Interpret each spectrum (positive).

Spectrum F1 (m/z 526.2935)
117.090: 21 C6H13O2+
121.102: 23 C9H13+
130.080: 25
133.102: 28 C10H13+
147.118: 26 C11H15+
175.150: 28 C13H19+
186.073: 24
189.113: 26 C9H17O4+
189.165: 23 C14H21+
198.052: 42 C5H13NO5P+
217.181: 23 C12H25O3+
222.976: 20
232.904: 20
267.158: 22 C15H23O4+
293.225: 28
354.275: 32
355.277: 24
366.650: 22
385.269: 252
386.272: 66
406.107: 23
410.981: 20
434.093: 42
436.073: 21
443.014: 20
461.729: 20
465.198: 22
467.103: 22
500.981: 26
504.553: 21
508.284: 150 C27H43NO6P+ loss of H2O
509.273: 66
510.283: 31
524.247: 20
524.318: 21
526.294: 999 C27H45NO7P+ precursor
Call: Probably LPE 22:6, C27H44NO7P, as [M+H]+. Observed at 7.9 min.

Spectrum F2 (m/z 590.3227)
86.097: 112 C5H12N+
87.102: 15
104.107: 567 C5H14NO+
133.103: 16
146.982: 59 C2H5NaO4P+
175.110: 15
184.074: 62
198.972: 17
208.108: 25
210.973: 16
216.976: 20
228.978: 21
367.198: 45
368.208: 15
369.220: 17
385.264: 15
407.255: 19
407.286: 20
467.211: 19
487.224: 19
488.224: 15
503.185: 18
522.197: 33
523.484: 16
531.249: 699 C27H41NaO7P+ loss of C3H9N
532.175: 15
532.250: 193
533.252: 61
547.211: 22
551.246: 18
578.798: 16
587.316: 214
587.540: 20
587.819: 191
588.314: 80
590.323: 999 C30H50NNaO7P+ precursor
Call: Probably LPC 22:6, C30H50NO7P, as [M+Na]+. Observed at 8.0 min.

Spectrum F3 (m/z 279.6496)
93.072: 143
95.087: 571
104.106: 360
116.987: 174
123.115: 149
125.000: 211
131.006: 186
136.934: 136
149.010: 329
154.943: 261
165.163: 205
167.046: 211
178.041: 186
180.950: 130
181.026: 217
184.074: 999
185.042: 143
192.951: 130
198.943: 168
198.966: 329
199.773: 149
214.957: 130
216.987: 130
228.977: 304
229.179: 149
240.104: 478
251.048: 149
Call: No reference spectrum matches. Formula: undetermined. Observed at 8.0 min.

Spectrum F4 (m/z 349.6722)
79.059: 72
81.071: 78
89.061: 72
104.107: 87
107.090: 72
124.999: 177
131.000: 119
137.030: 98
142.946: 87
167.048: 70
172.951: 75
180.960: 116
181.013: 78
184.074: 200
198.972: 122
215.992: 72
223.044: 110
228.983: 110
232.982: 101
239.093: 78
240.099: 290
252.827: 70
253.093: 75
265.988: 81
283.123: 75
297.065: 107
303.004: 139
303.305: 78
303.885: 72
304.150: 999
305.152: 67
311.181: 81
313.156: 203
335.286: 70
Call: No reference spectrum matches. Formula: undetermined. Small ions: 104.107 C5H14NO+, 89.061 C4H9O2+, 81.071 C6H9+. Observed at 8.0 min.

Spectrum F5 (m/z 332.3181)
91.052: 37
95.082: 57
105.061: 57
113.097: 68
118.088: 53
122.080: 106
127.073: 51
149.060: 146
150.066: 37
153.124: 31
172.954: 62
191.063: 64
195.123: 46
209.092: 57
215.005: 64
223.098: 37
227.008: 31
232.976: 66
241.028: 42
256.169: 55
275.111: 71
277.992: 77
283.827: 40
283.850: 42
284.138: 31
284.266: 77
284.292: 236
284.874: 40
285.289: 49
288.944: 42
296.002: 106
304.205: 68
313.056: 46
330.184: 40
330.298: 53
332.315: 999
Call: Tentative composition C19H42NO3+. A better scan would help confirm this. Observed at 7.9 min.

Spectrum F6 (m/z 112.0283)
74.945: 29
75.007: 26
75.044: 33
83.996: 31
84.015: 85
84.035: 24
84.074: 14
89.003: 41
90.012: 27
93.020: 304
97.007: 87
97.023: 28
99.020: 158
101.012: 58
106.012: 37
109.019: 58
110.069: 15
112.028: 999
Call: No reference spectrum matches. Formula: undetermined. Precursor loses C2H4 to 83.996. Observed at 8.0 min.

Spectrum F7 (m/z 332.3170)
88.075: 60 C4H10NO+
95.864: 33
105.029: 16
110.099: 27
122.076: 42
130.988: 23
136.997: 26
142.982: 20
149.012: 19
149.060: 35
153.101: 30
171.000: 22
172.949: 21
177.112: 25
202.072: 19
202.977: 11
220.962: 23
235.037: 23
239.014: 21
252.740: 27
261.016: 14
270.273: 19
282.835: 12
284.143: 16
284.267: 28
284.296: 266 C18H38NO+ loss of CH4O2
284.695: 14
287.014: 14
297.016: 16
308.206: 19
313.250: 18
314.306: 15 C19H40NO2+ loss of H2O
316.124: 30
325.129: 24
330.306: 19
332.317: 999 C19H42NO3+ precursor
Call: Tentative composition C19H42NO3+. Observed at 7.9 min.

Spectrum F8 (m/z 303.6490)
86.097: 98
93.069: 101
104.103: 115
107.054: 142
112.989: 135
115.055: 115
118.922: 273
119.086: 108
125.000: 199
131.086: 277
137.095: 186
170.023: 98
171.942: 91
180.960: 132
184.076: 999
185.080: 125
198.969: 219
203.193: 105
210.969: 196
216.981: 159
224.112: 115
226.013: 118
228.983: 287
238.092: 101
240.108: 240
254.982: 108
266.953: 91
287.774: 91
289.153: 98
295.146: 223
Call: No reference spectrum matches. Formula: undetermined. Small ions: 86.097 C5H12N+. Observed at 8.0 min.

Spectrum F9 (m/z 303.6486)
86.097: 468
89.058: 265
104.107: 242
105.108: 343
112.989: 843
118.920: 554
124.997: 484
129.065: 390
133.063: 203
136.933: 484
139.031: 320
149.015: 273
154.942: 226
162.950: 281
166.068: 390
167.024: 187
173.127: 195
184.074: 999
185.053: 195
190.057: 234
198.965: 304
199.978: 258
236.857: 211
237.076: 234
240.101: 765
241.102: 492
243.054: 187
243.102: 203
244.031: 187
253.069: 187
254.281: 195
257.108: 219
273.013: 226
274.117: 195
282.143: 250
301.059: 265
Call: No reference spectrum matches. Formula: undetermined. Small ions: 86.097 C5H12N+. Observed at 8.0 min.

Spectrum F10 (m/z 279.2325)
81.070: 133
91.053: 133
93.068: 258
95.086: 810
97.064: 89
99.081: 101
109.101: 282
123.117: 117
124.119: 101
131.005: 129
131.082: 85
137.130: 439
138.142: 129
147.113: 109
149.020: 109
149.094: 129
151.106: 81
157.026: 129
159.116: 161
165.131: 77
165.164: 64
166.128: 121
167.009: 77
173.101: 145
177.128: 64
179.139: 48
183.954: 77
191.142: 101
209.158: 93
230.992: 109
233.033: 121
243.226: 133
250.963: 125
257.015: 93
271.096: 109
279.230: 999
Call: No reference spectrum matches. Formula: undetermined. Small ions: 165.164 C12H21+, 123.117 C9H15+, 95.086 C7H11+. Observed at 8.2 min.

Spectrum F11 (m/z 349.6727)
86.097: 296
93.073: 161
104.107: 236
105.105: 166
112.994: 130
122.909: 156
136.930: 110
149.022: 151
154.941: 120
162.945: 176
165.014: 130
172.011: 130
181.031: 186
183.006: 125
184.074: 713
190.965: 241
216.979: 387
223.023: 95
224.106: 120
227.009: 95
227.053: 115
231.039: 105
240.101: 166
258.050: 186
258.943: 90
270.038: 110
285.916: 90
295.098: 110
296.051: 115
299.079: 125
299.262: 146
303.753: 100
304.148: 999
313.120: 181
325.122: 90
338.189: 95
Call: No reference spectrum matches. Formula: undetermined. Small ions: 104.107 C5H14NO+, 86.097 C5H12N+. Possible markers: 104.107 (choline). Observed at 8.0 min.

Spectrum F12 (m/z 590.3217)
86.095: 37
104.107: 358 C5H14NO+
105.111: 33
146.982: 32 C2H5NaO4P+
184.072: 54
216.982: 13
367.199: 17
385.285: 24
386.266: 19
407.265: 15
408.268: 22
449.206: 17
520.311: 13
531.248: 609 C27H41NaO7P+ loss of C3H9N
532.163: 13
532.252: 157
533.261: 36 C27H43NaO7P+ loss of C3H7N
550.327: 14
551.338: 13
574.340: 16
587.254: 19
587.317: 187
587.815: 133
588.316: 109
588.820: 13
590.324: 999 C30H50NNaO7P+ precursor
Call: Probably LPC 22:6, C30H50NO7P, as [M+Na]+. Observed at 8.0 min.

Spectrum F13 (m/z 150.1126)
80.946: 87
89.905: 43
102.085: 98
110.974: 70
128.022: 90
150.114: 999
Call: Composition C6H16NO3+; not identified further. Observed at 8.1 min.

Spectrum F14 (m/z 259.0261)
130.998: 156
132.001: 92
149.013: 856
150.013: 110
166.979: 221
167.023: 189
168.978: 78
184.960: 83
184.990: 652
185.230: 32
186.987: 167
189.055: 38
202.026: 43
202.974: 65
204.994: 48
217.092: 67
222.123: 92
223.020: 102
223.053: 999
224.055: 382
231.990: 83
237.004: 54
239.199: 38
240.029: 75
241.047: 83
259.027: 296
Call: Reads as metal adduct ion. Observed at 8.1 min.

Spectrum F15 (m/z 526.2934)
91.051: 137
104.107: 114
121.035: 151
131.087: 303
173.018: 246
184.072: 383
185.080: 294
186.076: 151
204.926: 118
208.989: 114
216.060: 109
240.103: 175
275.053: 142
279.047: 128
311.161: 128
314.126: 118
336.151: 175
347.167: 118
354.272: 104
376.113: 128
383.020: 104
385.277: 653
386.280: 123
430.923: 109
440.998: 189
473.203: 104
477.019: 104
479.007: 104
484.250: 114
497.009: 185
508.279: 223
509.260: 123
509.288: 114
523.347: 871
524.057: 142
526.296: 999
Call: Tentative composition C27H45NO7P+. Observed at 8.0 min.

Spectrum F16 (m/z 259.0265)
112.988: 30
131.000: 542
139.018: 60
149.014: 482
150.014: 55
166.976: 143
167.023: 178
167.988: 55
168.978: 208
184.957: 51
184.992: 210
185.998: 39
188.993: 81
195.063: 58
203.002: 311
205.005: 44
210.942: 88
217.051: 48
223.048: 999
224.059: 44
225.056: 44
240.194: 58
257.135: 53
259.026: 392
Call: Reads as metal adduct ion. Observed at 8.1 min.

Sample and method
Species: Mus musculus
Acquired on: Bruker impact HD (Q-TOF)
Preparation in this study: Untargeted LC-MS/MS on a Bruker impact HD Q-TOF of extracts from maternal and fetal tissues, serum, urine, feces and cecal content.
Material: maternal liver
Time: embryonic day 17.5
Dataset: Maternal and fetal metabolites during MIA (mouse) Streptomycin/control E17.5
